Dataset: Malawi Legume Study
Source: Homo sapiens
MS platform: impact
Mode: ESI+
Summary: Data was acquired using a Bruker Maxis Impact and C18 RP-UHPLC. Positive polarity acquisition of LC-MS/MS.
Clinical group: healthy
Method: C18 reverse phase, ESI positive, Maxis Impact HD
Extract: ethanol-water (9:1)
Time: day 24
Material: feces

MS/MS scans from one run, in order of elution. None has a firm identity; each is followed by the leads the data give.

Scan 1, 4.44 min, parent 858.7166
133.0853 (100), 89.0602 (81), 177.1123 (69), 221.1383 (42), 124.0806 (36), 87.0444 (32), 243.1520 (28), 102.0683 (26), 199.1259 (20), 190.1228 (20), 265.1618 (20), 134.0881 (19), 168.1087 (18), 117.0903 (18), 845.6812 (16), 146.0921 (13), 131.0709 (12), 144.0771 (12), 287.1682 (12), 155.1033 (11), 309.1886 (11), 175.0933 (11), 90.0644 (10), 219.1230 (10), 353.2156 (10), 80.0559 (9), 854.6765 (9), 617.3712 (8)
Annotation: Low-mass fragments fit 89.0602 C4H9O2+, 87.0444 C4H7O2+. Commonly read as 89.0602 (polyethylene glycol unit), though other structures fit. No formula scored well. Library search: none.

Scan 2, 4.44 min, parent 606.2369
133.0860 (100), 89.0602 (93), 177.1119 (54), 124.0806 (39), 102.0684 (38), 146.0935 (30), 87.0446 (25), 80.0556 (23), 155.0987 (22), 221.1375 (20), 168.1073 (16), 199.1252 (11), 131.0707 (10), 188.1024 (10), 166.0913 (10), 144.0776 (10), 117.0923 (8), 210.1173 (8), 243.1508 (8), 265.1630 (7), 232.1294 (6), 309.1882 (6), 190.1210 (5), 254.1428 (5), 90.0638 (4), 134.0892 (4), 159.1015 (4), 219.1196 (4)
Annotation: Low-mass fragments fit 117.0923 C6H13O2+, 89.0602 C4H9O2+, 87.0446 C4H7O2+. Commonly read as 89.0602 (polyethylene glycol unit), though other structures fit. No formula scored well. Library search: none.

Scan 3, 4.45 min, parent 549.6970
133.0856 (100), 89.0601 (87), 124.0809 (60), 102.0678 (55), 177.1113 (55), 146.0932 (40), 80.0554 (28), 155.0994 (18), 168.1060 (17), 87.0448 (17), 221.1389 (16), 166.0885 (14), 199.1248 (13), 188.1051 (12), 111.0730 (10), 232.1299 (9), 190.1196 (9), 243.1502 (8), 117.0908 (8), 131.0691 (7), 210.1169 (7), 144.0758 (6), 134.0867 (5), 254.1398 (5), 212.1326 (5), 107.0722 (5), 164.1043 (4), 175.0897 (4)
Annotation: Low-mass fragments fit 144.0758 C5H10N3O2+, 89.0601 C4H9O2+, 87.0448 C4H7O2+. Commonly read as 89.0601 (polyethylene glycol unit), though other structures fit. No formula scored well. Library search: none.

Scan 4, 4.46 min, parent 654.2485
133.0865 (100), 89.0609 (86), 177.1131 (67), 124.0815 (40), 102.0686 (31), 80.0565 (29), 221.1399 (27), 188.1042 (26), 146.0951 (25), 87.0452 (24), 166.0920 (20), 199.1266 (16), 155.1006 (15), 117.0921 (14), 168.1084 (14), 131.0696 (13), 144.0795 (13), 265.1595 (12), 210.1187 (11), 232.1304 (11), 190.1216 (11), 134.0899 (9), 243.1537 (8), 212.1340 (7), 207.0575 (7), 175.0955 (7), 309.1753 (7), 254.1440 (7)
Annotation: Low-mass fragments fit 117.0921 C6H13O2+, 89.0609 C4H9O2+, 87.0452 C4H7O2+. Commonly read as 89.0609 (polyethylene glycol unit), though other structures fit. No formula scored well. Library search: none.

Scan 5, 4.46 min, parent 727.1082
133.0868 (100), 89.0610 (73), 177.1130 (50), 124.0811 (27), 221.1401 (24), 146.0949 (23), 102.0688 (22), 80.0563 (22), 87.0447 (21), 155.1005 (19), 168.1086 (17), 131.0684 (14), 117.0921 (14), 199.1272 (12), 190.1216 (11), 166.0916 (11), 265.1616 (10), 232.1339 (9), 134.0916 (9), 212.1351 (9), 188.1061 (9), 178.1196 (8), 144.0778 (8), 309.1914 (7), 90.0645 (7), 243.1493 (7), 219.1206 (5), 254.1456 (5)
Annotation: Low-mass fragments fit 117.0921 C6H13O2+, 89.0610 C4H9O2+, 87.0447 C4H7O2+. Commonly read as 89.0610 (polyethylene glycol unit), though other structures fit. No formula scored well. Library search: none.

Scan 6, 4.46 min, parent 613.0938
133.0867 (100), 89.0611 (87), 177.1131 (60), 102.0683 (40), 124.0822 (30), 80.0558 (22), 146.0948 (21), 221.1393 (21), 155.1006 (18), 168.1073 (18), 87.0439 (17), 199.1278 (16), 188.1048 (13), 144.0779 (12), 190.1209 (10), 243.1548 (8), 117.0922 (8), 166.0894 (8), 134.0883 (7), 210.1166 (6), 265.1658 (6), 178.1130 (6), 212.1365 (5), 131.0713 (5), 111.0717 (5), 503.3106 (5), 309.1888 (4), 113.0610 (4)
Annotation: Low-mass fragments fit 117.0922 C6H13O2+, 89.0611 C4H9O2+, 87.0439 C4H7O2+. Commonly read as 89.0611 (polyethylene glycol unit), though other structures fit. No formula scored well. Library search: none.

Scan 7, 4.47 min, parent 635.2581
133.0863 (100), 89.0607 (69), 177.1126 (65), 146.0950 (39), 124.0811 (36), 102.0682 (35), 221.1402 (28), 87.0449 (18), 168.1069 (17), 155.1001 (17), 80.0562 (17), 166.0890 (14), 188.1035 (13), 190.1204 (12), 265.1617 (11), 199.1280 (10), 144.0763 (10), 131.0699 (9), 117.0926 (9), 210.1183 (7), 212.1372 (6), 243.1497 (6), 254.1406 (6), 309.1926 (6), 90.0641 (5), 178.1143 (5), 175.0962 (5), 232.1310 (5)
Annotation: Low-mass fragments fit 89.0607 C4H9O2+, 87.0449 C4H7O2+. Commonly read as 89.0607 (polyethylene glycol unit), though other structures fit. No formula scored well. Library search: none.

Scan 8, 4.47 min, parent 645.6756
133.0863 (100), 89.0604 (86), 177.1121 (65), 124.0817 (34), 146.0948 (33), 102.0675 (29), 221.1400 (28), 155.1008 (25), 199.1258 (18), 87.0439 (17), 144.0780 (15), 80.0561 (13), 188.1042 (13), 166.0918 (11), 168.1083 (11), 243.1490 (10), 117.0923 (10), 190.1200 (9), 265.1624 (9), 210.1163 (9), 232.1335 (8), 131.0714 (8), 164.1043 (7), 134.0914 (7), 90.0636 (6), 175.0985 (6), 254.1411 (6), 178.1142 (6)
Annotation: Low-mass fragments fit 117.0923 C6H13O2+, 89.0604 C4H9O2+, 87.0439 C4H7O2+. Commonly read as 89.0604 (polyethylene glycol unit), though other structures fit. No formula scored well. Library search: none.

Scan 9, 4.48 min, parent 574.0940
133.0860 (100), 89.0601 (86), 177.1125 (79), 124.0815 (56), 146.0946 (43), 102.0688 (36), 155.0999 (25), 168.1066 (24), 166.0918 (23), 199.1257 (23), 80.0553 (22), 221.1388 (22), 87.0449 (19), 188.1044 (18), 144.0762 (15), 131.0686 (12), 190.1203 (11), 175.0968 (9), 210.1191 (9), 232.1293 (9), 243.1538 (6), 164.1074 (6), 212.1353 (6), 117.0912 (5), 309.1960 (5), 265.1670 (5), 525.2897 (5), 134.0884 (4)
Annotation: Low-mass fragments fit 89.0601 C4H9O2+, 87.0449 C4H7O2+. Commonly read as 89.0601 (polyethylene glycol unit), though other structures fit. No formula scored well. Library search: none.

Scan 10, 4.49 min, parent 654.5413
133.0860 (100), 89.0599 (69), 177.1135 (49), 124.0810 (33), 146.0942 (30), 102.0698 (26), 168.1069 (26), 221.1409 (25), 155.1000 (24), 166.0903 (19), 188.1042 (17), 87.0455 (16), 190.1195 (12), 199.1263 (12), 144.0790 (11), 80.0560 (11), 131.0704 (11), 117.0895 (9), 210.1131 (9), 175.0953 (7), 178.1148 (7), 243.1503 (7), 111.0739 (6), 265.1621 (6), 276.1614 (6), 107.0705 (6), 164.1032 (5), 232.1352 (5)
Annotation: Low-mass fragments fit 107.0705 C4H11O3+, 89.0599 C4H9O2+. Commonly read as 89.0599 (polyethylene glycol unit), though other structures fit. No formula scored well. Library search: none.
